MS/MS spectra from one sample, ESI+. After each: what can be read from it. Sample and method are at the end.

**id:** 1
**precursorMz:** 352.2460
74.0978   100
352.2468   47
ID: Best ion formula, uncertain: C20H34NO4+. A better scan would help confirm this. tR 11.9 min.

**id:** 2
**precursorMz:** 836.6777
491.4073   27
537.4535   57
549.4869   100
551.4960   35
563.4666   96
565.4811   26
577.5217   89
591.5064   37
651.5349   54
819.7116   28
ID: Best ion formula, uncertain: C53H90NO6+. Class: Glycerolipids. Confidence 0.83. tR 9.4 min.
Peak assignments: 491.4073 C31H55O4+; 549.4869 C35H65O4+; 563.4666 C35H63O5+; 565.4811 C35H65O5+; 651.5349 C43H71O4+ loss of C10H19NO2

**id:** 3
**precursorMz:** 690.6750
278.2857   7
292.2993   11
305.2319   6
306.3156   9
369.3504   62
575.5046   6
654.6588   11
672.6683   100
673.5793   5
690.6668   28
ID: A weak lead: Cer 45:2;O2, C45H87NO3, [M+H]+. Confidence 0.51. tR 9.1 min.
Peak assignments: 292.2993 C20H38N+; 306.3156 C21H40N+; 369.3504 C27H45+; 672.6683 C45H86NO2+ loss of H2O; 690.6668 C45H88NO3+ precursor

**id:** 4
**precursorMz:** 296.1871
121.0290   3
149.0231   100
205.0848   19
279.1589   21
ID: Likely Dibutyl phthalate, CCCCOC(=O)c1ccccc1C(=O)OCCCC or a close isomer (C16H22O4, [M+NH4]+). Class: Benzene and substituted derivatives. Confidence 0.90. tR 12.0 min.
Peak assignments: 149.0231 C8H5O3+ loss of C8H21NO; 279.1589 C16H23O4+ loss of NH3
Structure candidates for C16H22O4 [M+NH4]+, most likely first: Dibutyl phthalate, CCCCOC(=O)c1ccccc1C(=O)OCCCC (0.45); Diisobutyl phthalate, CC(C)COC(=O)c1ccccc1C(=O)OCC(C)C (0.03); not listed (0.52)

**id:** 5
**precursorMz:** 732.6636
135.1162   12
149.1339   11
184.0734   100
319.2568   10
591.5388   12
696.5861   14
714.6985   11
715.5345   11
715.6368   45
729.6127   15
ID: Neutral losses: NH3 to 715.6368. Low-mass fragments fit 135.1162 C10H15+. tR 9.2 min.

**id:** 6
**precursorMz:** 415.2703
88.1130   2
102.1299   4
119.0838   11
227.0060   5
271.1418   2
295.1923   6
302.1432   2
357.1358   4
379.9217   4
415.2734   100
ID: Low-mass fragments fit 88.1130 C5H14N+. tR 12.0 min.

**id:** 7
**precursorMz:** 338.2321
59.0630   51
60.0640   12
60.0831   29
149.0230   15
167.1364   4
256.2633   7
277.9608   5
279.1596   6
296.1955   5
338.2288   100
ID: Neutral losses: C3H9N to 279.1596. tR 12.0 min.

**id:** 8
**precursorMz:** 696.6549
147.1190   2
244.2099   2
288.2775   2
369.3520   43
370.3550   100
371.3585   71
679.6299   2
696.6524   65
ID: Best ion formula, uncertain: C47H84NO2+. The selected precursor is its M+2 isotope peak. tR 11.0 min.

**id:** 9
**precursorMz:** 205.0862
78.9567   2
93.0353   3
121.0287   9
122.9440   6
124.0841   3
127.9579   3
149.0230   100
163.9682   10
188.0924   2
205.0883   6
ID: Likely Monobutyl phthalate, CCCCOC(=O)c1ccccc1C(=O)O or a close isomer (C12H14O4, [M+H-H2O]+). Class: Benzene and substituted derivatives. Confidence 0.82. tR 9.2 min.
Peak assignments: 121.0287 C7H5O2+ loss of C5H8O; 149.0230 C8H5O3+ loss of C4H8
Structure candidates for C12H14O4 [M+H-H2O]+, most likely first: Monobutyl phthalate, CCCCOC(=O)c1ccccc1C(=O)O (0.39); not listed (0.61)

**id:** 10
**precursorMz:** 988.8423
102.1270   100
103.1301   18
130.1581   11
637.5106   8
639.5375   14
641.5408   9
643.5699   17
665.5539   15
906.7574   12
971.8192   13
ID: Low-mass fragments fit 130.1581 C8H20N+, 102.1270 C6H16N+. tR 10.5 min.

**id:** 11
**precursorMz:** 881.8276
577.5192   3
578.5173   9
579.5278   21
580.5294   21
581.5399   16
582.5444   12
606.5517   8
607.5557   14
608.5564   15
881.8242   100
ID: Best ion formula, uncertain: C54H109N2O6+. Another ion of the same compound would help confirm this. Confidence 0.71. tR 10.8 min.
Peak assignments: 580.5294 C36H70NO4+; 582.5444 C36H72NO4+; 608.5564 C38H74NO4+; 881.8242 C54H109N2O6+ precursor

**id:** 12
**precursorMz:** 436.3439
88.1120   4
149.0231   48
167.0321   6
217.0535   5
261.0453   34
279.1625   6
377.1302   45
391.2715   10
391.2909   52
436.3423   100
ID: The ion is C26H46NO4+. A better scan would help confirm this. tR 11.7 min.

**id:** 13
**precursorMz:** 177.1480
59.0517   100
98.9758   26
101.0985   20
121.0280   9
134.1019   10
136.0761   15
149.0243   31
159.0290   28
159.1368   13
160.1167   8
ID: Neutral losses: H2O to 159.1368. tR 12.0 min.

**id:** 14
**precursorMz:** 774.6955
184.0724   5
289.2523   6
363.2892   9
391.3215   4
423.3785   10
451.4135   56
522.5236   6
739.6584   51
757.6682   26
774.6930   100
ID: Best ion formula, uncertain: C49H92NO5+. tR 9.5 min.
Peak assignments: 289.2523 C20H33O+; 363.2892 C23H39O3+; 391.3215 C25H43O3+; 451.4135 C29H55O3+; 522.5236 C34H68NO2+; 739.6584 C49H87O4+ loss of H2O + NH3; 757.6682 C49H89O5+ loss of NH3; 774.6930 C49H92NO5+ precursor

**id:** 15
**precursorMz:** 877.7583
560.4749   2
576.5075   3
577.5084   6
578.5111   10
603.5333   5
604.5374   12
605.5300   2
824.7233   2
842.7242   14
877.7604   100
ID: Best ion formula, uncertain: C53H101N2O7+. Another ion of the same compound would help confirm this. Confidence 0.67. tR 9.2 min.
Peak assignments: 577.5084 C36H67NO4+•; 578.5111 C36H68NO4+; 842.7242 C53H96NO6+ loss of H2O + NH3; 877.7604 C53H101N2O7+ precursor

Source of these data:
Sample origin: Homo sapiens
This injection: medium: delipidated serum DMEM; genotype: GCKR knockdown (shRNA); strain: HuH-7_Lok; material: HuH-7_Lok liver cell line cells; dose: 200 µM oleate for 24 h; treatment: BSA-oleate
Dataset: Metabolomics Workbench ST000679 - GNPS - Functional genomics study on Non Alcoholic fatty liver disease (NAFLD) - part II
